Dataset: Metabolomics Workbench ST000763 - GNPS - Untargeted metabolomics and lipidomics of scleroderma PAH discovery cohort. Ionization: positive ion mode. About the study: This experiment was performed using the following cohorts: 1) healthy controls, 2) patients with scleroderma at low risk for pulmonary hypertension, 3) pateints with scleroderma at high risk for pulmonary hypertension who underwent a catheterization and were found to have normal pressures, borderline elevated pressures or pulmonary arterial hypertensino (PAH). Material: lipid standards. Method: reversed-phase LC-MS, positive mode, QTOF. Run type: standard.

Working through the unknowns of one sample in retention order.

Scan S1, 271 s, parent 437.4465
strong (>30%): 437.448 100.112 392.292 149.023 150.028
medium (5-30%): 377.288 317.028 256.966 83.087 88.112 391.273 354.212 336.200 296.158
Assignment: Tentative composition C28H57N2O+. This scan alone may not settle the call.

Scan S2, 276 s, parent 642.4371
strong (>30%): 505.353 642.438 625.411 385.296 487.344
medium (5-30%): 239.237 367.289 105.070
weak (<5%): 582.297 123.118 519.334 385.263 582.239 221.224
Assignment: Mass differences fit NH3 to 625.411. Formula candidates: C38H60NO7+ (87% of fragment height). The first would be C38H56O7 as [M+NH4]+. Under C38H60NO7+: fragments: 625.411 C38H57O7+, 505.353 C30H49O6+, 487.344 C30H47O5+, 385.296 C22H41O5+, 239.237 C16H31O+, 105.070 C8H9+. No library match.

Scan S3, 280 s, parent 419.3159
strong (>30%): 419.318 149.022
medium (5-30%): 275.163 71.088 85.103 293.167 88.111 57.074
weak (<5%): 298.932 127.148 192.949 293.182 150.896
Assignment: Likely formula C26H42O4 ([M+H]+, ion C26H43O4+). Likely class: Benzene and substituted derivatives. This scan alone may not settle the call.
Annotated peaks: 419.318 C26H43O4+ precursor | 275.163 C17H23O3+ loss of C9H20O | 149.022 C8H5O3+ | 127.148 C9H19+
Chance of each structure for C26H42O4 [M+H]+: Diisononyl phthalate, CC(C)CCCCCCOC(=O)c1ccccc1C(=O)OCCCCCCC(C)C (0.23) | Bis(3,5,5-trimethylhexyl) phthalate, CC(CCOC(=O)c1ccccc1C(=O)OCCC(C)CC(C)(C)C)CC(C)(C)C (0.09) | bis(4,5,5-trimethylhexyl) benzene-1,2-dicarboxylate, CC(CCCOC(=O)c1ccccc1C(=O)OCCCC(C)C(C)(C)C)C(C)(C)C (0.04) | none of these (0.64)

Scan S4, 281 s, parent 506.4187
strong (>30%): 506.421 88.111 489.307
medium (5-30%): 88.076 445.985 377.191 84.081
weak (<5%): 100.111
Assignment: By mass alone: 88.111 C5H14N+, 88.076 C4H10NO+, 84.081 C5H10N+. No formula scored well. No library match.

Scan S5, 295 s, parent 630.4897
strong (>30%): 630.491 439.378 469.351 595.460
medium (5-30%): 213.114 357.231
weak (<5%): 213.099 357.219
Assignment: Tentative composition C35H68NO8+.
Annotated peaks: 630.491 C35H68NO8+ precursor | 595.460 C35H63O7+ loss of H2O + NH3 | 469.351 C27H49O6+ loss of C8H19NO2 | 439.378 C27H51O4+ loss of C8H17NO4 | 213.114 C11H17O4+ | 213.099 C7H17O7+

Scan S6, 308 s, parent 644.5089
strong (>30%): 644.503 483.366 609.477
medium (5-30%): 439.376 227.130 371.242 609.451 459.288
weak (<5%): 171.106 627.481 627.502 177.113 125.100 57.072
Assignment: Formula candidates: C36H70NO8+ (74% of fragment height). Under C36H70NO8+: fragment formulas: 609.477 C36H65O7+, 483.366 C28H51O6+, 439.376 C27H51O4+, 371.242 C20H35O6+, 227.130 C12H19O4+. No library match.

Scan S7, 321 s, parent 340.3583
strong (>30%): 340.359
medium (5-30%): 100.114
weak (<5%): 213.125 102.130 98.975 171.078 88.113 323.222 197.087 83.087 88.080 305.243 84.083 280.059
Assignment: Tentative composition C22H46NO+. This scan alone may not settle the call.

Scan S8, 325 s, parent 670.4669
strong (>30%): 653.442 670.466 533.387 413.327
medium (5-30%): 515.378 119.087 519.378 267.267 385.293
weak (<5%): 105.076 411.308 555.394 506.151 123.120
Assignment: Tentative composition C40H64NO7+.
Annotated peaks: 670.466 C40H64NO7+ precursor | 653.442 C40H61O7+ loss of NH3 | 413.327 C24H45O5+ | 385.293 C22H41O5+ | 267.267 C18H35O+
